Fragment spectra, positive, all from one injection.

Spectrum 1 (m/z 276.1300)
55.0547,1 [C4H7+]
60.0449,4 [C2H6NO+]
69.0451,4 [C3H5N2+]
70.0654,6 [C4H8N+]
72.0811,3 [C4H10N+]
84.0445,4 [C4H6NO+]
84.0809,9 [C5H10N+]
85.0285,2 [C4H5O2+]
86.0965,23 [C5H12N+]
99.0553,7 [C4H7N2O+]
116.0708,2 [C5H10NO2+]
117.0659,7 [C4H9N2O2+]
118.0859,3 [C5H12NO2+]
120.0807,5 [C8H10N+]
128.0704,6 [C6H10NO2+]
129.1025,6 [C6H13N2O+]
130.0649,1 [C9H8N+]
130.0865,4 [C6H12NO2+]
132.1020,12 [C6H14NO2+]
136.0759,4 [C8H10NO+]
138.0545,2 [C7H8NO2+]
141.0544,2 [C7H9O3+]
145.0607,7 [C5H9N2O3+]
149.1076,2 [C9H13N2+]
157.1338,2 [C8H17N2O+]
158.1371,1
164.0236,1
167.1181,4 [C9H15N2O+]
175.0980,9
218.0696,3
219.1360,3 [C12H17N3O+•]
229.1547,1
235.1700,7
258.0638,6
258.1445,1
276.1314,100 [precursor]
Call: Tentative composition C12H19N3NaO3+. This ion alone may not settle the call. RT 37 s.

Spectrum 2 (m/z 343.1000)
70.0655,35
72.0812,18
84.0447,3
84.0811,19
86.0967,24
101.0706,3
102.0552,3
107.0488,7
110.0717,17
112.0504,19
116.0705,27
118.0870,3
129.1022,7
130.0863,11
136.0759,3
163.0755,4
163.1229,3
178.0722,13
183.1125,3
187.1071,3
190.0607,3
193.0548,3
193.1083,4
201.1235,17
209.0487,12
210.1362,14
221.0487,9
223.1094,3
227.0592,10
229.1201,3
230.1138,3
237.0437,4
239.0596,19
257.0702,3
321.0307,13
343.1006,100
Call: Small ions: 163.1229 C10H15N2+, 118.0870 C5H12NO2+, 116.0705 C5H10NO2+, 102.0552 C4H8NO2+, 101.0706 C4H9N2O+, 86.0967 C5H12N+, 84.0811 C5H10N+, 84.0447 C4H6NO+, 72.0812 C4H10N+, 70.0655 C4H8N+. RT 37 s.

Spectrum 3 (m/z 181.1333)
56.9653,2
70.0655,1
72.0811,1 [C4H10N+]
79.0544,1
84.0809,1 [C5H10N+]
84.9597,1
85.0286,1
93.0699,1 [C7H9+]
95.0489,1
105.0335,1
111.9684,2
121.0647,1 [C8H9O+]
123.0443,2
123.0918,1
134.0965,5 [C9H12N+]
135.0680,1
135.0801,1 [C9H11O+]
136.0758,4 [C8H10NO+]
137.0597,1
137.1074,22 [C8H13N2+]
138.1116,2
139.9815,2
140.9510,1
154.0858,2
164.0699,3
165.0549,1
176.9810,1
181.1337,100 [precursor]
Call: Tentative composition C10H17N2O+. RT 37 s.

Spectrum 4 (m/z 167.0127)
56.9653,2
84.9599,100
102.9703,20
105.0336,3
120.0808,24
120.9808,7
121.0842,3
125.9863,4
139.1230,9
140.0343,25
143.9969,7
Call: Reads as calcium adduct ion (CaC5H7N2O2+). RT 38 s.

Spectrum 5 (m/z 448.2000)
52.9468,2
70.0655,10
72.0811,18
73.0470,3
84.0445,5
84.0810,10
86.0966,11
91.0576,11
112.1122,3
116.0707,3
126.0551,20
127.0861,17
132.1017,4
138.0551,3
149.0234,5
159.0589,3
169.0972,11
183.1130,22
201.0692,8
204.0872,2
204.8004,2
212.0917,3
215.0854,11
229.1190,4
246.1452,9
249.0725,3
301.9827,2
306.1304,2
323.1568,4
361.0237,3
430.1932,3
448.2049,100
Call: Small ions: 116.0707 C5H10NO2+, 112.1122 C7H14N+, 86.0966 C5H12N+, 84.0810 C5H10N+, 84.0445 C4H6NO+, 72.0811 C4H10N+, 70.0655 C4H8N+. RT 38 s.

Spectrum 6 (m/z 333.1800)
60.0448,38 [C2H6NO+]
70.0655,22 [C4H8N+]
72.0812,16 [C4H10N+]
84.0446,5 [C4H6NO+]
84.0809,59 [C5H10N+]
86.0965,100 [C5H12N+]
87.0555,17 [C3H7N2O+]
87.0998,5
88.0396,6 [C3H6NO2+]
90.0550,6 [C3H8NO2+]
115.0502,7 [C4H7N2O2+]
116.0708,6 [C5H10NO2+]
129.0661,5 [C5H9N2O2+]
129.1021,13 [C6H13N2O+]
130.0863,14 [C6H12NO2+]
132.1021,13 [C6H14NO2+]
137.0599,7 [C8H9O2+]
149.0599,19 [C9H9O2+]
157.0611,28 [C6H9N2O3+]
162.1127,7 [C7H16NO3+]
167.0455,6 [C7H7N2O3+]
167.1181,46 [C9H15N2O+]
173.1287,12 [C8H17N2O2+]
174.0876,28
183.1130,7 [C9H15N2O2+]
201.0870,15 [C8H13N2O4+]
201.1235,7 [C9H17N2O3+]
202.0820,38
213.1236,68 [C10H17N2O3+]
214.1276,7
215.1394,18 [C10H19N2O3+]
219.1343,16 [C9H19N2O4+]
243.1344,14 [C11H19N2O4+]
270.1449,18
315.1648,7
316.1525,6 [C18H22NO4+]
Call: Tentative composition C18H25N2O4+. RT 38 s.

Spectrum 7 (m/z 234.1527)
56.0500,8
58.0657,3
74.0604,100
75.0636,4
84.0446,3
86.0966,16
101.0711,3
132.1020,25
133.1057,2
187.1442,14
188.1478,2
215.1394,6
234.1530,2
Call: [M+H]+ of C10H20N2O4; a weak lead is Ile-Thr, CCC(C)C(N)C(=O)NC(C(=O)O)C(C)O or something close to it. Likely class: Carboxylic acids and derivatives. The selected precursor is its M+1 isotope peak. RT 40 s.

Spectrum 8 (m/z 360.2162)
69.0704,2
70.0656,4 [C4H8N+]
72.0811,38 [C4H10N+]
84.0809,9 [C5H10N+]
86.0965,100 [C5H12N+]
87.1000,3
129.1019,12 [C6H13N2O+]
148.0603,15 [C5H10NO4+]
185.1649,66 [C10H21N2O+]
186.1683,7
213.1599,32 [C11H21N2O2+]
214.1630,5
247.1286,11 [C10H19N2O5+]
Call: [M+H]+ of C16H29N3O6; a weak lead is Leu-Val-Glu, CC(C)CC(N)C(=O)NC(C(=O)NC(CCC(=O)O)C(=O)O)C(C)C or something close to it. Likely class: Polypeptides. RT 40 s.
Possible structures for C16H29N3O6 [M+H]+ (probability): Leu-Val-Glu, CC(C)CC(N)C(=O)NC(C(=O)NC(CCC(=O)O)C(=O)O)C(C)C 8%; Val-Leu-Glu, CC(C)CC(NC(=O)C(N)C(C)C)C(=O)NC(CCC(=O)O)C(=O)O 6%; not listed 86%

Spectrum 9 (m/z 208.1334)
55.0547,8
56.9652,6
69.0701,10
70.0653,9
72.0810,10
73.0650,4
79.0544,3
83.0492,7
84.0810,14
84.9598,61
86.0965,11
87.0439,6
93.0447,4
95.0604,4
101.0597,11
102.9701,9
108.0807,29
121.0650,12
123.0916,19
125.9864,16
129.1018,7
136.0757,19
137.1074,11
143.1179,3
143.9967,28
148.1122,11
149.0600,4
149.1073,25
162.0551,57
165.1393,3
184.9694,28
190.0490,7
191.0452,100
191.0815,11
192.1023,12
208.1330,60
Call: Tentative composition C12H18NO2+. This spectrum alone may not be enough to confirm it. Some main peaks are unassigned, so the spectrum may be mixed. RT 40 s.

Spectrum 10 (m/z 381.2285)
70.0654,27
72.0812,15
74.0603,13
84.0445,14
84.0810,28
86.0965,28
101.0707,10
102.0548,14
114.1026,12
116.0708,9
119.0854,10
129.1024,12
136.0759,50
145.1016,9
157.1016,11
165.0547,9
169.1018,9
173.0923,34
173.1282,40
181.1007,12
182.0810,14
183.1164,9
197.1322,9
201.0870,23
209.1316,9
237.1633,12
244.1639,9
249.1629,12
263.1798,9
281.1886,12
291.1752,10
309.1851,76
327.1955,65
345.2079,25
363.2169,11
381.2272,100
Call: Mass differences fit H2O to 363.2169, 2 H2O to 345.2079, 3 H2O to 327.1955. Small ions: 169.1018 C13H13+, 157.1016 C12H13+, 145.1016 C11H13+, 119.0854 C9H11+, 116.0708 C5H10NO2+, 102.0548 C4H8NO2+, 101.0707 C4H9N2O+, 86.0965 C5H12N+, 84.0810 C5H10N+, 84.0445 C4H6NO+, 74.0603 C3H8NO+, 72.0812 C4H10N+, 70.0654 C4H8N+. Candidate ion formulas, none certain: C22H29N4O2+ (score 0.42, explains 89%). RT 41 s.

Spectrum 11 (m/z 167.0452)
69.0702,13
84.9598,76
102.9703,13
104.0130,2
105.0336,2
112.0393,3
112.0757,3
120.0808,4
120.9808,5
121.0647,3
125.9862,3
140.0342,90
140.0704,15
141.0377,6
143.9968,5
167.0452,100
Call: C7H7N2O3+; most likely C7H6N2O3 as [M+H]+. No structure assigned. RT 41 s.

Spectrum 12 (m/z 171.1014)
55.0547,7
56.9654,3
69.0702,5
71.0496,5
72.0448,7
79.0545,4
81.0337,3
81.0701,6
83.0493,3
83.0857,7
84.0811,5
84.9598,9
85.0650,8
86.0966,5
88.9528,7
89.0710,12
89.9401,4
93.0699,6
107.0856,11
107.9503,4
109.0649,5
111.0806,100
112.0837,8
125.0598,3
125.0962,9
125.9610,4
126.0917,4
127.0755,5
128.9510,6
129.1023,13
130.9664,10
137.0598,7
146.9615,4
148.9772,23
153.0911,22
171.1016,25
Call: Mass differences fit H2O to 153.0911, C2H4O2 to 111.0806, CH2O2 + H2O to 107.0856. Candidate ion formulas, none certain: C9H15O3+ (score 0.83, explains 58%). If C9H15O3+: fragment formulas: 153.0911 C9H13O2+, 137.0598 C8H9O2+, 127.0755 C7H11O2+, 125.0962 C8H13O+, 111.0806 C7H11O+, 109.0649 C7H9O+, 107.0856 C8H11+, 93.0699 C7H9+, 85.0650 C5H9O+, 83.0857 C6H11+, 81.0701 C6H9+, 79.0545 C6H7+, 71.0496 C4H7O+, 69.0702 C5H9+, 55.0547 C4H7+. RT 42 s.

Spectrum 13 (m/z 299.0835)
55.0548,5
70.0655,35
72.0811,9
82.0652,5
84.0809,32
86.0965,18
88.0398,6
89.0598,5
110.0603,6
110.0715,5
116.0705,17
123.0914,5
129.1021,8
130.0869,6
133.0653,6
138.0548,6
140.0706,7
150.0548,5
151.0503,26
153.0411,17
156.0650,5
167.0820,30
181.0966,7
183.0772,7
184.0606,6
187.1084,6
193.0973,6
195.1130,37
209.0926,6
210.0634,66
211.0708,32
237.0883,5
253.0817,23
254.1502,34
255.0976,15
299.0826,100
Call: Small ions: 130.0869 C6H12NO2+, 116.0705 C5H10NO2+, 89.0598 C4H9O2+, 88.0398 C3H6NO2+, 86.0965 C5H12N+, 84.0809 C5H10N+, 82.0652 C5H8N+, 72.0811 C4H10N+, 70.0655 C4H8N+, 55.0548 C4H7+. RT 42 s.

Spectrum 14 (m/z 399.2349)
57.0703,5 [C4H9+]
70.0654,71 [C4H8N+]
71.0860,4 [C5H11+]
72.0811,21 [C4H10N+]
84.0809,7 [C5H10N+]
85.1014,4 [C6H13+]
101.0599,5 [C5H9O2+]
110.0713,8 [C5H8N3+]
111.0443,5 [C6H7O2+]
112.0868,15 [C5H10N3+]
114.1027,70 [C5H12N3+]
116.0708,6 [C5H10NO2+]
121.9286,4
125.9977,4
127.0872,4 [C6H11N2O+]
129.0549,7 [C6H9O3+]
130.0864,4 [C6H12NO2+]
137.1074,40 [C8H13N2+]
158.0936,5
180.1135,6 [C9H14N3O+]
183.1128,9 [C9H15N2O2+]
187.1076,6 [C8H15N2O3+]
203.1022,16 [C8H15N2O4+]
225.1339,6 [C10H17N4O2+]
242.1641,28 [C15H20N3+]
251.1155,4
267.2162,5 [C14H27N4O+]
268.1392,6 [C11H18N5O3+]
286.1523,6 [C11H20N5O4+]
296.1962,17 [C15H26N3O3+]
338.2202,5 [C16H28N5O3+]
364.1997,15 [C17H26N5O4+]
381.2253,40 [C17H29N6O4+]
382.1598,9
382.2292,6
399.2351,100 [precursor]
Call: Tentative composition C17H31N6O5+. This spectrum alone may not be enough to confirm it. RT 42 s.

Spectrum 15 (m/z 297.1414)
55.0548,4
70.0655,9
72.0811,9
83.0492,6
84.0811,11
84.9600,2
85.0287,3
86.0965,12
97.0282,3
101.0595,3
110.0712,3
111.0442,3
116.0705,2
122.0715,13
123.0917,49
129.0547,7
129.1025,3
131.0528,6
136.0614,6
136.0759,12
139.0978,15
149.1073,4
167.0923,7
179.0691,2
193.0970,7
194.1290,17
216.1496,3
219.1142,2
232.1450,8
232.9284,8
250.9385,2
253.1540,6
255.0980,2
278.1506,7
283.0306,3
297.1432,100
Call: Small ions: 123.0917 C7H11N2+, 86.0965 C5H12N+, 85.0287 C4H5O2+, 84.0811 C5H10N+, 72.0811 C4H10N+, 70.0655 C4H8N+, 55.0548 C4H7+. RT 42 s.

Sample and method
Source: Rattus norvegicus
Acquired on: Q Exactive
Preparation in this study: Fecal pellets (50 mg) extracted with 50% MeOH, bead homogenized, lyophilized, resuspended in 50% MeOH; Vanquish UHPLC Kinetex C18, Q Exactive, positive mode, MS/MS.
Run details: material: feces
Dataset: ONR RatStudy
Keywords: Sleep Deprivation
